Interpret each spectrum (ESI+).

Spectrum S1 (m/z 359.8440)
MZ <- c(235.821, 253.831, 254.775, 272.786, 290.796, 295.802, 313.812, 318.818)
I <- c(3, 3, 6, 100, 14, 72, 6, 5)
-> Likely inorganic or metal-containing ion. Elutes at 215 s.

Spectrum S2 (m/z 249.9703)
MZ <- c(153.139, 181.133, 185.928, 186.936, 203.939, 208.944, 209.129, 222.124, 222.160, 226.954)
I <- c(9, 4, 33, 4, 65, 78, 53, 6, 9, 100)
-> Likely inorganic or metal-containing ion. Elutes at 142 s.

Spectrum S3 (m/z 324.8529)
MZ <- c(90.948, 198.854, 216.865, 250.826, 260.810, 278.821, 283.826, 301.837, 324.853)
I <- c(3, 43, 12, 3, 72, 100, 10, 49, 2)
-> Likely inorganic or metal-containing ion. Elutes at 212 s.

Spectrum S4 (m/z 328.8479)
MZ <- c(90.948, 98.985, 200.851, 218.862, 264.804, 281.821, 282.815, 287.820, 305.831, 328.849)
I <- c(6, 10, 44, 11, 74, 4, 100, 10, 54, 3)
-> Likely inorganic or metal-containing ion. Elutes at 221 s.

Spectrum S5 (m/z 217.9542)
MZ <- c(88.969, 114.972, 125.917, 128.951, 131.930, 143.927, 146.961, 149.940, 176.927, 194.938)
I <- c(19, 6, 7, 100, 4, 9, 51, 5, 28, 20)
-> Likely inorganic or metal-containing ion. Elutes at 214 s.

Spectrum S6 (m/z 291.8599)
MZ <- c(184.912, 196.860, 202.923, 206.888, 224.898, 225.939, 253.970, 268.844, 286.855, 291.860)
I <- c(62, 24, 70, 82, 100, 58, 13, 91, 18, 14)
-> Likely inorganic or metal-containing ion. Elutes at 157 s.

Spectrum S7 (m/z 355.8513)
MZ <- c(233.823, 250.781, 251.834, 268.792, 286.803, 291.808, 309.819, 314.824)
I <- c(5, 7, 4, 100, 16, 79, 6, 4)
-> Likely inorganic or metal-containing ion. Elutes at 205 s.

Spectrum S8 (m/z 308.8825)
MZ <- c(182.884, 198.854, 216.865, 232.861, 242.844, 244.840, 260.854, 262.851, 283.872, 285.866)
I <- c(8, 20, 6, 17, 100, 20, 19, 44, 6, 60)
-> Likely inorganic or metal-containing ion. Elutes at 217 s.

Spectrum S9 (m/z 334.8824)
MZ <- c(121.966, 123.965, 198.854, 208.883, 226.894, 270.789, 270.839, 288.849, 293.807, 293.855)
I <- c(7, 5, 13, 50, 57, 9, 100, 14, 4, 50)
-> Likely inorganic or metal-containing ion. Elutes at 207 s.

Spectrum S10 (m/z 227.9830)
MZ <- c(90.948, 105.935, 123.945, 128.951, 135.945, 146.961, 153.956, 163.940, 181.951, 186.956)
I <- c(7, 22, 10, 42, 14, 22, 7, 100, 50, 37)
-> Likely inorganic or metal-containing ion. Elutes at 158 s.

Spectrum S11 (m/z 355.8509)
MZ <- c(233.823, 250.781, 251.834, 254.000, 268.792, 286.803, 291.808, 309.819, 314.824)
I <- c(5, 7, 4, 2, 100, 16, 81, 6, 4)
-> Likely inorganic or metal-containing ion. Elutes at 145 s.

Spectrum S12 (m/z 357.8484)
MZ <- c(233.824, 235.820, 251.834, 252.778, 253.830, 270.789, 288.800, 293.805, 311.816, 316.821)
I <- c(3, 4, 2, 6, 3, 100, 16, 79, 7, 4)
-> Likely inorganic or metal-containing ion. Elutes at 161 s.

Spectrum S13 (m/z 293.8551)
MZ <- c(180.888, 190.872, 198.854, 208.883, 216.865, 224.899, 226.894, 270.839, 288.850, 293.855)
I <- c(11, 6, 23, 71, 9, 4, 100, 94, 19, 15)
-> Likely inorganic or metal-containing ion. Elutes at 176 s.

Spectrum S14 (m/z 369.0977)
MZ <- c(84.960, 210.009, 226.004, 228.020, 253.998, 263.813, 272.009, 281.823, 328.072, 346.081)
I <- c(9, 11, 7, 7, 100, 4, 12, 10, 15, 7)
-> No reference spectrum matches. No confident formula. Elutes at 188 s.

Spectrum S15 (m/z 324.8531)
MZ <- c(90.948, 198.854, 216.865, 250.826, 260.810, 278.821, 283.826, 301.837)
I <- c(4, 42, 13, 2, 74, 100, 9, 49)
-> Likely inorganic or metal-containing ion. Elutes at 147 s.

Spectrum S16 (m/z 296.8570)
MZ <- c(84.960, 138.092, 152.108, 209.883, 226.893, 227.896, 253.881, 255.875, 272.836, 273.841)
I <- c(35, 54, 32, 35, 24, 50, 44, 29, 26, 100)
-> Likely inorganic or metal-containing ion. Elutes at 194 s.

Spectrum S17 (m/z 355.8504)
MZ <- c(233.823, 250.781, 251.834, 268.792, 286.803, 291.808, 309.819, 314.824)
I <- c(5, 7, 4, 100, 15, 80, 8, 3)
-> Likely inorganic or metal-containing ion. Elutes at 172 s.

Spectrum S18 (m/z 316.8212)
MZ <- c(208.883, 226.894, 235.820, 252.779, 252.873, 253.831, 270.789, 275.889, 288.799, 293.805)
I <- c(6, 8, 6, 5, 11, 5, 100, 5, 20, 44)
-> Likely inorganic or metal-containing ion. Elutes at 194 s.

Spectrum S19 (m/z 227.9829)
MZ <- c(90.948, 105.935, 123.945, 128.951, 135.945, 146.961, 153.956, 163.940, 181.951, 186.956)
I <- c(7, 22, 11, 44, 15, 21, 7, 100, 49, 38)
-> Likely inorganic or metal-containing ion. Elutes at 216 s.

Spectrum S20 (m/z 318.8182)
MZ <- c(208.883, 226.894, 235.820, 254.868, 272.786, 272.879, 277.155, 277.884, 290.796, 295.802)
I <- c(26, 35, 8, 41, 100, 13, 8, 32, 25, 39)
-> Likely inorganic or metal-containing ion. Elutes at 200 s.

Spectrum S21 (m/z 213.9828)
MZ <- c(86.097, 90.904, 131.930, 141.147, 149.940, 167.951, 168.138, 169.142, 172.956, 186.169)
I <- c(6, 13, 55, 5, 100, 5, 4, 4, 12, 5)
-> Likely inorganic or metal-containing ion. Elutes at 215 s.

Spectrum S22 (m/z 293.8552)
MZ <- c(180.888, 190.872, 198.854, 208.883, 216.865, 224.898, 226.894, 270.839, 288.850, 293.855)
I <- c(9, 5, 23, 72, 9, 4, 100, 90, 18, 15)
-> Likely inorganic or metal-containing ion. Elutes at 198 s.

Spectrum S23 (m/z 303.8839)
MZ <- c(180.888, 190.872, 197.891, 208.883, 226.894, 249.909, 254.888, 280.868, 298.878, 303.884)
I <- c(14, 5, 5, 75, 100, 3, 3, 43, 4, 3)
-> Likely inorganic or metal-containing ion. Elutes at 213 s.

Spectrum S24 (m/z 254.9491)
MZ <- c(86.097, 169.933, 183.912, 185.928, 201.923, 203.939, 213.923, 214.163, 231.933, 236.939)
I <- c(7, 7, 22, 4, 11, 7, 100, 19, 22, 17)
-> Likely inorganic or metal-containing ion. Elutes at 182 s.

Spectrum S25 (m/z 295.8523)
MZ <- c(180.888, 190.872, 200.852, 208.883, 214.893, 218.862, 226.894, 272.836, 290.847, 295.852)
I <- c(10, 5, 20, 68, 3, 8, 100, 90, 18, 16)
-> Likely inorganic or metal-containing ion. Elutes at 159 s.

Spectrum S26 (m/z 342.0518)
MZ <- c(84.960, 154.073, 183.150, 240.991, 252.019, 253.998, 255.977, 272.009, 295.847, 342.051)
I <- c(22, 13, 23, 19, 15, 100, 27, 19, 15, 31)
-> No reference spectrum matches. No confident formula. Elutes at 148 s.

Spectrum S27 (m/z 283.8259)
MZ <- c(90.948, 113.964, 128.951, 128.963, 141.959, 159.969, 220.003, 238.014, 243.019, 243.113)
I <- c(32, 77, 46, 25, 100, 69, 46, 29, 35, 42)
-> Likely inorganic or metal-containing ion. Elutes at 215 s.

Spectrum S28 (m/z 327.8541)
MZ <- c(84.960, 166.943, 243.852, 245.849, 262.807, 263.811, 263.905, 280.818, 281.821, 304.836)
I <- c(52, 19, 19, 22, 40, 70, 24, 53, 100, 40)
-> Likely inorganic or metal-containing ion. Elutes at 146 s.

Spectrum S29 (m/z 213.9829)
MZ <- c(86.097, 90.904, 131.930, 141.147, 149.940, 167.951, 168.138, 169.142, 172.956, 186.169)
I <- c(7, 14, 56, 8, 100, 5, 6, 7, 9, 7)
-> Likely inorganic or metal-containing ion. Elutes at 171 s.

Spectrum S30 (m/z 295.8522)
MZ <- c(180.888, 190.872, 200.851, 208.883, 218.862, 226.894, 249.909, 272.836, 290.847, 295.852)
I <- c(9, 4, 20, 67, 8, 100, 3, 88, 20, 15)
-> Likely inorganic or metal-containing ion. Elutes at 181 s.

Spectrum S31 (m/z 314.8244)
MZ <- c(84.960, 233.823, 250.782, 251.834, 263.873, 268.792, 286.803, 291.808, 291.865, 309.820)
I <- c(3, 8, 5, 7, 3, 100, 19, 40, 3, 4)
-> Likely inorganic or metal-containing ion. Elutes at 183 s.

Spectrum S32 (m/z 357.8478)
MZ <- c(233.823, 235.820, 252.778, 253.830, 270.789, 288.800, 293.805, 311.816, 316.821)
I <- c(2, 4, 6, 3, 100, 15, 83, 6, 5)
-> Likely inorganic or metal-containing ion. Elutes at 188 s.

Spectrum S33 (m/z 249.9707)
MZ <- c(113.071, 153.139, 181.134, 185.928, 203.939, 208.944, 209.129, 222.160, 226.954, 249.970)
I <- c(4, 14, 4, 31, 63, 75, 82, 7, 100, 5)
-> Likely inorganic or metal-containing ion. Elutes at 203 s.

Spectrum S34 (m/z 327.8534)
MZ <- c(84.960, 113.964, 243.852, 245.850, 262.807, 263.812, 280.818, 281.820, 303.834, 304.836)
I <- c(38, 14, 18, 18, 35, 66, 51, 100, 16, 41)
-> Likely inorganic or metal-containing ion. Elutes at 199 s.

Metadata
Mass spectrometer: Q Exactive
Sample: run type: blank
Study: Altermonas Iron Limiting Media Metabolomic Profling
